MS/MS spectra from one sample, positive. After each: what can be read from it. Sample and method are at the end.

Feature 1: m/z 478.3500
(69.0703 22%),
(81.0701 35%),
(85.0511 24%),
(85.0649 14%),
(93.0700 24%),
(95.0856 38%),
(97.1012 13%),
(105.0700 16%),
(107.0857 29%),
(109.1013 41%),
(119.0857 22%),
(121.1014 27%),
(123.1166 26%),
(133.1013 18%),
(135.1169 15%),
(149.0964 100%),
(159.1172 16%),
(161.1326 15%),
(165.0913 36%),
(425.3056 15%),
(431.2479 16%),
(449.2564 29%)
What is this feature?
Best ion formula, uncertain: C28H48NO5+. (p = 0.74). Elutes at 4.9 min.
Assigned peaks: m/z 425.3056 C28H41O3+; m/z 165.0913 C10H13O2+; m/z 161.1326 C12H17+; m/z 159.1172 C12H15+; m/z 149.0964 C10H13O+; m/z 135.1169 C10H15+; m/z 133.1013 C10H13+; m/z 123.1166 C9H15+; m/z 121.1014 C9H13+; m/z 119.0857 C9H11+; m/z 109.1013 C8H13+; m/z 107.0857 C8H11+; m/z 105.0700 C8H9+; m/z 97.1012 C7H13+; m/z 95.0856 C7H11+; m/z 93.0700 C7H9+; m/z 85.0649 C5H9O+; m/z 81.0701 C6H9+; m/z 69.0703 C5H9+

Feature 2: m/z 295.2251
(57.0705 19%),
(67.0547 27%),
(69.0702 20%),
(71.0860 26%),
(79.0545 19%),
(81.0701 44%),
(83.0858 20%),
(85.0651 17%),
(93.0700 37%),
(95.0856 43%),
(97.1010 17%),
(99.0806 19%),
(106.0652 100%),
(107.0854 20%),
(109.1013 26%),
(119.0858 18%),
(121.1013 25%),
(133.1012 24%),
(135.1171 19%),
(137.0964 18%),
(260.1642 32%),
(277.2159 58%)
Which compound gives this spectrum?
The ion is C18H31O3+. (p = 1.00). Elutes at 4.9 min.
Assigned peaks: m/z 277.2159 C18H29O2+; m/z 137.0964 C9H13O+; m/z 135.1171 C10H15+; m/z 133.1012 C10H13+; m/z 121.1013 C9H13+; m/z 119.0858 C9H11+; m/z 109.1013 C8H13+; m/z 107.0854 C8H11+; m/z 99.0806 C6H11O+; m/z 97.1010 C7H13+; m/z 95.0856 C7H11+; m/z 93.0700 C7H9+; m/z 85.0651 C5H9O+; m/z 83.0858 C6H11+; m/z 81.0701 C6H9+; m/z 79.0545 C6H7+; m/z 71.0860 C5H11+; m/z 69.0702 C5H9+; m/z 67.0547 C5H7+; m/z 57.0705 C4H9+

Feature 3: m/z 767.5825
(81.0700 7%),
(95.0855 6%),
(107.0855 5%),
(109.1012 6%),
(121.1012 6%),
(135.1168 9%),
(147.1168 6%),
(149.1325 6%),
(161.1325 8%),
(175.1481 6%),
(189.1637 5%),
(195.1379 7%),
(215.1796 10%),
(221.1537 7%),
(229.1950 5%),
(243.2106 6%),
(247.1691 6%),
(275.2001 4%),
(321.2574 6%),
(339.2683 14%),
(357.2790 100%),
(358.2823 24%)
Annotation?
[M+H]+ of C48H78O7; a weak lead is CC(CCC(=O)OC1CCC2(C)C(CCC3C2CC(O)C2(C)C(C(C)CCC(=O)O)CCC32)C1)C1CCC2C3CCC4CC(O)CCC4(C)C3CC(O)C12C or something close to it. (p = 0.51). Elutes at 5.0 min.
Assigned peaks: m/z 357.2790 C24H37O2+; m/z 339.2683 C24H35O+; m/z 321.2574 C24H33+; m/z 275.2001 C18H27O2+; m/z 247.1691 C16H23O2+; m/z 243.2106 C18H27+; m/z 229.1950 C17H25+; m/z 221.1537 C14H21O2+; m/z 215.1796 C16H23+; m/z 195.1379 C12H19O2+; m/z 189.1637 C14H21+; m/z 175.1481 C13H19+; m/z 161.1325 C12H17+; m/z 149.1325 C11H17+; m/z 147.1168 C11H15+; m/z 135.1168 C10H15+; m/z 121.1012 C9H13+; m/z 109.1012 C8H13+; m/z 107.0855 C8H11+; m/z 95.0855 C7H11+; m/z 81.0700 C6H9+

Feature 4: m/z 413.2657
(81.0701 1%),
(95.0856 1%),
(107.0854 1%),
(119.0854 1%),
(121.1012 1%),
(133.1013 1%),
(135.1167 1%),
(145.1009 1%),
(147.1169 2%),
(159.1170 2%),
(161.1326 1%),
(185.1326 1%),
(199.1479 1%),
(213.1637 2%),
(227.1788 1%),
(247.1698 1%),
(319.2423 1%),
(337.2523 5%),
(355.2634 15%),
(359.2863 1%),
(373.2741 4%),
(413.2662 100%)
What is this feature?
C24H38NaO4+; most likely C24H38O4 as [M+Na]+. No structure assigned. Class: Steroids and steroid derivatives. (p = 0.98). Elutes at 5.0 min.
Possible structures for C24H38O4 [M+Na]+ (probability): Apocholic acid, CC(CCC(=O)O)C1CCC2=C3CCC4CC(O)CCC4(C)C3CC(O)C21C, p=21%; 3a,7k-chenodeoxy-cholic-acid, CC(CCC(=O)O)C1CCC2C3C(=O)CC4CC(O)CCC4(C)C3CCC12C, p=19%; 6beta-Hydroxy-3-oxo-5beta-cholan-24-oic Acid, CC(CCC(=O)O)C1CCC2C3CC(O)C4CC(=O)CCC4(C)C3CCC12C, p=6%; 3beta-Hydroxy-11-oxo-5beta-cholan-24-oic Acid, CC(CCC(=O)O)C1CCC2C3CCC4CC(O)CCC4(C)C3C(=O)CC12C, p=6%; something else, p=48%
Assigned peaks: m/z 413.2662 C24H38NaO4+ precursor; m/z 319.2423 C24H31+; m/z 247.1698 C16H23O2+; m/z 213.1637 C16H21+; m/z 199.1479 C15H19+; m/z 185.1326 C14H17+; m/z 161.1326 C12H17+; m/z 159.1170 C12H15+; m/z 147.1169 C11H15+; m/z 145.1009 C11H13+; m/z 135.1167 C10H15+; m/z 133.1013 C10H13+; m/z 121.1012 C9H13+; m/z 119.0854 C9H11+; m/z 107.0854 C8H11+; m/z 95.0856 C7H11+; m/z 81.0701 C6H9+

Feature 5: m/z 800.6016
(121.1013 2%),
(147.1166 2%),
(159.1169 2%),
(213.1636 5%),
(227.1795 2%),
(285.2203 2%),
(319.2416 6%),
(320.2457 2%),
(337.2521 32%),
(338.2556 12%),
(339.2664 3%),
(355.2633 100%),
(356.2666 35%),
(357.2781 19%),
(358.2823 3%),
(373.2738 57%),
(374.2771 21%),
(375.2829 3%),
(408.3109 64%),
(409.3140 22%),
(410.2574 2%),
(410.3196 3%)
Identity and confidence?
Best ion formula, uncertain: C48H82NO8+. This ion alone may not settle the call. (p = 0.80). Elutes at 5.0 min.
Assigned peaks: m/z 408.3109 C24H42NO4+; m/z 373.2738 C24H37O3+; m/z 357.2781 C24H37O2+; m/z 355.2633 C24H35O2+; m/z 337.2521 C24H33O+; m/z 319.2416 C24H31+; m/z 213.1636 C16H21+

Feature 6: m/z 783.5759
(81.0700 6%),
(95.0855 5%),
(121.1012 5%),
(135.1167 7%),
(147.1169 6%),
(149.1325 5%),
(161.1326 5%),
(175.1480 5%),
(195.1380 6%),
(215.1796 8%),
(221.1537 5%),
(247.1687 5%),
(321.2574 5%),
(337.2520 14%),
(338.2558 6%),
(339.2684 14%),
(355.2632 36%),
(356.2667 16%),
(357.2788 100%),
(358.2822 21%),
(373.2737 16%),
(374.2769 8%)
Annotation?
[M+H]+ of C48H78O8; a weak lead is CC(CCC(=O)O)C1CCC2C3C(O)CC4CC(OC(=O)CCC(C)C5CCC6C7C(O)CC8CC(O)CCC8(C)C7CC(O)C56C)CCC4(C)C3CCC12C or something close to it. (p = 0.51). Elutes at 5.0 min.
Possible structures for C48H78O8 [M+H]+ (probability): CC(CCC(=O)O)C1CCC2C3C(O)CC4CC(OC(=O)CCC(C)C5CCC6C7C(O)CC8CC(O)CCC8(C)C7CC(O)C56C)CCC4(C)C3CCC12C, p=38%; CC(CCC(=O)OC1CCC2(C)C(C1)CC(O)C1C2CC(O)C2(C)C(C(C)CCC(=O)O)CCC12)C1CCC2C3CCC4CC(O)CCC4(C)C3CC(O)C12C, p=10%; CC(CCC(=O)OC1CCC2(C)C(C1)CC(O)C1C2CC(O)C2(C)C(C(C)CCC(=O)O)CCC12)C1CCC2C3C(O)CC4CC(O)CCC4(C)C3CCC12C, p=7%; something else, p=45%
Assigned peaks: m/z 373.2737 C24H37O3+; m/z 357.2788 C24H37O2+; m/z 355.2632 C24H35O2+; m/z 339.2684 C24H35O+; m/z 337.2520 C24H33O+; m/z 321.2574 C24H33+; m/z 247.1687 C16H23O2+; m/z 221.1537 C14H21O2+; m/z 215.1796 C16H23+; m/z 195.1380 C12H19O2+; m/z 175.1480 C13H19+; m/z 161.1326 C12H17+; m/z 149.1325 C11H17+; m/z 147.1169 C11H15+; m/z 135.1167 C10H15+; m/z 121.1012 C9H13+; m/z 95.0855 C7H11+; m/z 81.0700 C6H9+

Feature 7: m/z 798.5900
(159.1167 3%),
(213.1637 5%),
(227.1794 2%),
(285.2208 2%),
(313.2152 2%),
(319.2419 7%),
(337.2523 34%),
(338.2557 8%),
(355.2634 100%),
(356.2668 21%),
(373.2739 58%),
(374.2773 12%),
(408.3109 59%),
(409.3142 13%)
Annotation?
[2M+NH4]+ of C24H38O4; a weak lead is 7alpha-hydroxy-3-oxo-5beta-cholan-24-oate, CC(CCC(=O)O)C1CCC2C3C(O)CC4CC(=O)CCC4(C)C3CCC12C or something close to it. This ion alone may not settle the call. (p = 0.63). Elutes at 5.0 min.
Assigned peaks: m/z 408.3109 C24H42NO4+; m/z 373.2739 C24H37O3+; m/z 355.2634 C24H35O2+; m/z 337.2523 C24H33O+; m/z 319.2419 C24H31+; m/z 213.1637 C16H21+

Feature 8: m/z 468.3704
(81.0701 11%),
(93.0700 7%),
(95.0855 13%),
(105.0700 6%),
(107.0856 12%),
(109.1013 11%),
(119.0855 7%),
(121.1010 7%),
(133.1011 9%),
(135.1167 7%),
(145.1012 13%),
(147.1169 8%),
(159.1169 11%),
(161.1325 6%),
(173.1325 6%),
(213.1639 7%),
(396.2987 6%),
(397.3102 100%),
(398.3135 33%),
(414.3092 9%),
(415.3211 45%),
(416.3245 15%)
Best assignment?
Likely trihydroxycholestanoic acid, CC(CCCC(C)C1CCC2C3C(O)CC4CC(O)CCC4(C)C3CC(O)C12C)C(=O)O (C27H46O5, [M+NH4]+). (p = 0.77). Elutes at 5.0 min.
Possible structures for C27H46O5 [M+NH4]+ (probability): trihydroxycholestanoic acid, CC(CCCC(C)C1CCC2C3C(O)CC4CC(O)CCC4(C)C3CC(O)C12C)C(=O)O, p=77%; CC(CCCC(C)C1CC(O)C2C3C(O)CC4CC(O)CCC4(C)C3CCC12C)C(=O)O, p=3%; something else, p=20%
Assigned peaks: m/z 415.3211 C27H43O3+; m/z 397.3102 C27H41O2+; m/z 213.1639 C16H21+; m/z 173.1325 C13H17+; m/z 161.1325 C12H17+; m/z 159.1169 C12H15+; m/z 147.1169 C11H15+; m/z 145.1012 C11H13+; m/z 135.1167 C10H15+; m/z 133.1011 C10H13+; m/z 121.1010 C9H13+; m/z 119.0855 C9H11+; m/z 109.1013 C8H13+; m/z 107.0856 C8H11+; m/z 105.0700 C8H9+; m/z 95.0855 C7H11+; m/z 93.0700 C7H9+; m/z 81.0701 C6H9+

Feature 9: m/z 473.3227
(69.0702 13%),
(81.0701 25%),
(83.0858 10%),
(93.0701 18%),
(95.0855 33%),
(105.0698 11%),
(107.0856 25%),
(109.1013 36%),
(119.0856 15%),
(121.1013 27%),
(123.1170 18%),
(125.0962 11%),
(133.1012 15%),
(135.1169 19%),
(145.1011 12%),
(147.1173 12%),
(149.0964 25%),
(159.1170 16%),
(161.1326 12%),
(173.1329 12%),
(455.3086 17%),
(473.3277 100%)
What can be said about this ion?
Likely trihydroxycholestanoic acid, CC(CCCC(C)C1CCC2C3C(O)CC4CC(O)CCC4(C)C3CC(O)C12C)C(=O)O (C27H46O5, [M+Na]+). Class: Steroids and steroid derivatives. This ion alone may not settle the call. (p = 0.72). Elutes at 5.0 min.
Assigned peaks: m/z 473.3277 C27H46NaO5+ precursor; m/z 173.1329 C13H17+; m/z 161.1326 C12H17+; m/z 159.1170 C12H15+; m/z 149.0964 C10H13O+; m/z 147.1173 C11H15+; m/z 145.1011 C11H13+; m/z 135.1169 C10H15+; m/z 133.1012 C10H13+; m/z 125.0962 C8H13O+; m/z 123.1170 C9H15+; m/z 121.1013 C9H13+; m/z 119.0856 C9H11+; m/z 109.1013 C8H13+; m/z 107.0856 C8H11+; m/z 105.0698 C8H9+; m/z 95.0855 C7H11+; m/z 93.0701 C7H9+; m/z 83.0858 C6H11+; m/z 81.0701 C6H9+; m/z 69.0702 C5H9+

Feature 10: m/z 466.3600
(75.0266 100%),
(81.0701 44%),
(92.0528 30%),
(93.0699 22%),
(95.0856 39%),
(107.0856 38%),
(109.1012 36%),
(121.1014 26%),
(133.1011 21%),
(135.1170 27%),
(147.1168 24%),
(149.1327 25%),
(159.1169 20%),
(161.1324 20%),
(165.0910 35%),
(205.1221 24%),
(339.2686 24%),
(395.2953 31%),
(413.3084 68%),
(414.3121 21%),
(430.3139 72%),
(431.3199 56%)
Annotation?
Fragments with one fitting formula: 161.1324 C12H17+, 159.1169 C12H15+, 149.1327 C11H17+, 147.1168 C11H15+, 135.1170 C10H15+, 133.1011 C10H13+, 121.1014 C9H13+, 109.1012 C8H13+, 107.0856 C8H11+, 95.0856 C7H11+, 93.0699 C7H9+, 81.0701 C6H9+. Elutes at 5.0 min.

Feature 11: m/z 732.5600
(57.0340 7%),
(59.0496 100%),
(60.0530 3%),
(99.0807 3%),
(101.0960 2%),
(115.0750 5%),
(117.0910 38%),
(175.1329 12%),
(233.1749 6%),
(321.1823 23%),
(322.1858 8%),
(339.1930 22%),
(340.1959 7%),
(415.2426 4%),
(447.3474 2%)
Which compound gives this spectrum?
Fragments with one fitting formula: 59.0496 C3H7O+, 57.0340 C3H5O+. Elutes at 5.0 min.

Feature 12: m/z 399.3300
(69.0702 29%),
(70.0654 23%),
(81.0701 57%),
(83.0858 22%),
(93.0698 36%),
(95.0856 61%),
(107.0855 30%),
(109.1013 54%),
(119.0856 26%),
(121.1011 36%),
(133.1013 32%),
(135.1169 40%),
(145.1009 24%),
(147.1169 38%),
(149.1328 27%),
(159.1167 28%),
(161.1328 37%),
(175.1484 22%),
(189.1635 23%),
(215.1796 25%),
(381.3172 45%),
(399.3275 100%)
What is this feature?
Fragments with one fitting formula: 161.1328 C12H17+, 159.1167 C12H15+, 149.1328 C11H17+, 147.1169 C11H15+, 145.1009 C11H13+, 135.1169 C10H15+, 133.1013 C10H13+, 121.1011 C9H13+, 119.0856 C9H11+, 109.1013 C8H13+, 107.0855 C8H11+, 95.0856 C7H11+, 93.0698 C7H9+, 83.0858 C6H11+, 81.0701 C6H9+, 70.0654 C4H8N+, 69.0702 C5H9+. Elutes at 5.0 min.

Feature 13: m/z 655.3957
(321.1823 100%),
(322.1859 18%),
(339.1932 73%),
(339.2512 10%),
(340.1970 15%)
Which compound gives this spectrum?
Best ion formula, uncertain: C40H56NaO6+. (p = 0.75). Elutes at 5.0 min.
Assigned peaks: m/z 321.1823 C20H26NaO2+

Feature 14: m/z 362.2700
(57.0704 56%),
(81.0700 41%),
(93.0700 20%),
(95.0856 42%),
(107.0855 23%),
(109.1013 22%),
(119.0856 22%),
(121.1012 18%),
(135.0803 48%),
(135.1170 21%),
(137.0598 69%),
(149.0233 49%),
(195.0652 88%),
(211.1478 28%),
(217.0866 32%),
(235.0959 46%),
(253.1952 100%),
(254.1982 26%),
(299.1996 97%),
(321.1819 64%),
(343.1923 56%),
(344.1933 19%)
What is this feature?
Best ion formula, uncertain: C22H36NO3+. (p = 0.79). Elutes at 5.0 min.
Assigned peaks: m/z 299.1996 C20H27O2+; m/z 253.1952 C19H25+; m/z 149.0233 C8H5O3+; m/z 137.0598 C8H9O2+; m/z 135.1170 C10H15+; m/z 135.0803 C9H11O+; m/z 121.1012 C9H13+; m/z 119.0856 C9H11+; m/z 109.1013 C8H13+; m/z 107.0855 C8H11+; m/z 95.0856 C7H11+; m/z 93.0700 C7H9+; m/z 81.0700 C6H9+; m/z 57.0704 C4H9+

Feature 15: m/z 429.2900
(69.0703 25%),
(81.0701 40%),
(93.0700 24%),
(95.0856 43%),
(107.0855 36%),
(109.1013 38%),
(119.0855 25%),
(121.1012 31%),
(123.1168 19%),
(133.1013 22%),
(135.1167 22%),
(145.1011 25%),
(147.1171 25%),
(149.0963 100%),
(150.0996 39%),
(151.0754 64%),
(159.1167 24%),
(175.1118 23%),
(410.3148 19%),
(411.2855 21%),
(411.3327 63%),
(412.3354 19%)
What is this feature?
Fragments with one fitting formula: 159.1167 C12H15+, 147.1171 C11H15+, 145.1011 C11H13+, 135.1167 C10H15+, 133.1013 C10H13+, 123.1168 C9H15+, 121.1012 C9H13+, 119.0855 C9H11+, 109.1013 C8H13+, 107.0855 C8H11+, 95.0856 C7H11+, 93.0700 C7H9+, 81.0701 C6H9+, 69.0703 C5H9+. Elutes at 5.1 min.

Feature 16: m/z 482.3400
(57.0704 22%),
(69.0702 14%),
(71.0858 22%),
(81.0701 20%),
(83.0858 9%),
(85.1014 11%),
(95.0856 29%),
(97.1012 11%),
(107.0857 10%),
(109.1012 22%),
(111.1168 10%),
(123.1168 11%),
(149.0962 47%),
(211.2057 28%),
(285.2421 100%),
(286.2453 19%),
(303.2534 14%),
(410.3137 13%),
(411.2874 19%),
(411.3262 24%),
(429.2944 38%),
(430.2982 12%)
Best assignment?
Fragments with one fitting formula: 123.1168 C9H15+, 111.1168 C8H15+, 109.1012 C8H13+, 107.0857 C8H11+, 97.1012 C7H13+, 95.0856 C7H11+, 85.1014 C6H13+, 83.0858 C6H11+, 81.0701 C6H9+, 71.0858 C5H11+, 69.0702 C5H9+, 57.0704 C4H9+. Elutes at 5.1 min.

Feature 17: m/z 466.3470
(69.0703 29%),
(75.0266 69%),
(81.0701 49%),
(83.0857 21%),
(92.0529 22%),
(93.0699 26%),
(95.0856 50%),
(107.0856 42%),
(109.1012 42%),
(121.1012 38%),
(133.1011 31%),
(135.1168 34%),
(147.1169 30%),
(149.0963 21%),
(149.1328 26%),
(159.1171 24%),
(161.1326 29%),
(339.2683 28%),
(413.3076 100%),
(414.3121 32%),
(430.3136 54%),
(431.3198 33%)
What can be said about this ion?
Fragments with one fitting formula: 161.1326 C12H17+, 159.1171 C12H15+, 149.1328 C11H17+, 147.1169 C11H15+, 135.1168 C10H15+, 133.1011 C10H13+, 121.1012 C9H13+, 109.1012 C8H13+, 107.0856 C8H11+, 95.0856 C7H11+, 93.0699 C7H9+, 83.0857 C6H11+, 81.0701 C6H9+, 69.0703 C5H9+. Elutes at 5.1 min.

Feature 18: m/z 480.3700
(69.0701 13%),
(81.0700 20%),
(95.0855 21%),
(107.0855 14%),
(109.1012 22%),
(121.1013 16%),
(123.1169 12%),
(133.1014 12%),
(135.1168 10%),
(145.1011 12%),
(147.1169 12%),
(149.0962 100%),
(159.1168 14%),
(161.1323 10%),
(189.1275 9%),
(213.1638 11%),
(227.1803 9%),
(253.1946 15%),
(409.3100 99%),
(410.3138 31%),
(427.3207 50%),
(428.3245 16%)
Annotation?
C28H50NO5+; most likely C28H46O5 as [M+NH4]+. No structure assigned. This scan alone may not settle the call. (p = 0.76). Elutes at 5.1 min.
Assigned peaks: m/z 427.3207 C28H43O3+; m/z 409.3100 C28H41O2+; m/z 253.1946 C19H25+; m/z 227.1803 C17H23+; m/z 213.1638 C16H21+; m/z 189.1275 C13H17O+; m/z 161.1323 C12H17+; m/z 159.1168 C12H15+; m/z 149.0962 C10H13O+; m/z 147.1169 C11H15+; m/z 145.1011 C11H13+; m/z 135.1168 C10H15+; m/z 133.1014 C10H13+; m/z 123.1169 C9H15+; m/z 121.1013 C9H13+; m/z 109.1012 C8H13+; m/z 107.0855 C8H11+; m/z 95.0855 C7H11+; m/z 81.0700 C6H9+; m/z 69.0701 C5H9+

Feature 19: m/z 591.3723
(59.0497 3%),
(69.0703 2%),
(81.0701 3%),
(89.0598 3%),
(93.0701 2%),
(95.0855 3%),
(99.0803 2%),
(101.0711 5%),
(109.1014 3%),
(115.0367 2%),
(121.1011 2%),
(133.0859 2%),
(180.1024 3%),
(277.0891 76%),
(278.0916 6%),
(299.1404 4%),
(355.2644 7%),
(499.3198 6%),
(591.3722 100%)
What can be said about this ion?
[M+Na]+ of C28H56O11; best candidate, uncertain: CCCCCCCCCC(=O)OCCOCCOCCOCCOCCOCCOCCOCCOCCO. This ion alone may not settle the call. (p = 0.59). Elutes at 5.1 min.
Assigned peaks: m/z 591.3722 C28H56NaO11+ precursor; m/z 277.0891 C9H18NaO8+; m/z 95.0855 C7H11+; m/z 89.0598 C4H9O2+; m/z 81.0701 C6H9+; m/z 59.0497 C3H7O+

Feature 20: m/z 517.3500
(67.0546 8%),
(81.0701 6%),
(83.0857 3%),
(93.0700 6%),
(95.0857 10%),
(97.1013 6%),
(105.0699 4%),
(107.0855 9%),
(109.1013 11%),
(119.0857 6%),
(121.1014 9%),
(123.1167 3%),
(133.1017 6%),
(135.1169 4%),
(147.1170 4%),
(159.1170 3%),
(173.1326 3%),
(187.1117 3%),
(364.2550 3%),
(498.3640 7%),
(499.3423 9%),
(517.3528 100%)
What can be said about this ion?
Best ion formula, uncertain: C29H50NaO6+. This scan alone may not settle the call. (p = 0.72). Elutes at 5.1 min.
Assigned peaks: m/z 517.3528 C29H50NaO6+ precursor; m/z 499.3423 C29H48NaO5+; m/z 187.1117 C13H15O+; m/z 173.1326 C13H17+; m/z 159.1170 C12H15+; m/z 147.1170 C11H15+; m/z 135.1169 C10H15+; m/z 133.1017 C10H13+; m/z 123.1167 C9H15+; m/z 121.1014 C9H13+; m/z 119.0857 C9H11+; m/z 109.1013 C8H13+; m/z 107.0855 C8H11+; m/z 105.0699 C8H9+; m/z 97.1013 C7H13+; m/z 95.0857 C7H11+; m/z 93.0700 C7H9+; m/z 83.0857 C6H11+; m/z 81.0701 C6H9+; m/z 67.0546 C5H7+

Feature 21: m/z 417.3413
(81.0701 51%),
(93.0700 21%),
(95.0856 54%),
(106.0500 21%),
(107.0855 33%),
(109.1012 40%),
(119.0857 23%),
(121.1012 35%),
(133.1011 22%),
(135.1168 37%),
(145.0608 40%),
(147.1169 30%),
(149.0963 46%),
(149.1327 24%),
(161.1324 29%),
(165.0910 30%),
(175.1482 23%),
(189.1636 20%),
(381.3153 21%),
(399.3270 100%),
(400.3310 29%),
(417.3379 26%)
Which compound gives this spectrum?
Fragments with one fitting formula: 161.1324 C12H17+, 149.1327 C11H17+, 147.1169 C11H15+, 135.1168 C10H15+, 133.1011 C10H13+, 121.1012 C9H13+, 119.0857 C9H11+, 109.1012 C8H13+, 107.0855 C8H11+, 106.0500 C3H8NO3+, 95.0856 C7H11+, 93.0700 C7H9+, 81.0701 C6H9+. Formula candidates: C24H49O3S+ (82% of fragment height). Elutes at 5.1 min.

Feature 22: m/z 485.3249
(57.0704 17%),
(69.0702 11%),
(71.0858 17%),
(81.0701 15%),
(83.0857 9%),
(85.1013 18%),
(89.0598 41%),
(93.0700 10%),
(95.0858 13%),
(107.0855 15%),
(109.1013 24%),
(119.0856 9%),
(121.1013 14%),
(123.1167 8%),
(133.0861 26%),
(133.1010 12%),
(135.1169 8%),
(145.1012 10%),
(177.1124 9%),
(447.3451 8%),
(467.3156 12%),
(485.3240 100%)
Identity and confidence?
The ion is C30H45O5+. This scan alone may not settle the call. (p = 0.91). Elutes at 5.1 min.
Assigned peaks: m/z 485.3240 C30H45O5+ precursor; m/z 467.3156 C30H43O4+; m/z 145.1012 C11H13+; m/z 135.1169 C10H15+; m/z 133.1010 C10H13+; m/z 123.1167 C9H15+; m/z 121.1013 C9H13+; m/z 119.0856 C9H11+; m/z 109.1013 C8H13+; m/z 107.0855 C8H11+; m/z 95.0858 C7H11+; m/z 93.0700 C7H9+; m/z 85.1013 C6H13+; m/z 83.0857 C6H11+; m/z 81.0701 C6H9+; m/z 71.0858 C5H11+; m/z 69.0702 C5H9+; m/z 57.0704 C4H9+

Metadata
Source: Rattus norvegicus
MS platform: Q Exactive
Sample: material: feces
Study: ONR RatStudy
Keywords: Sleep Deprivation
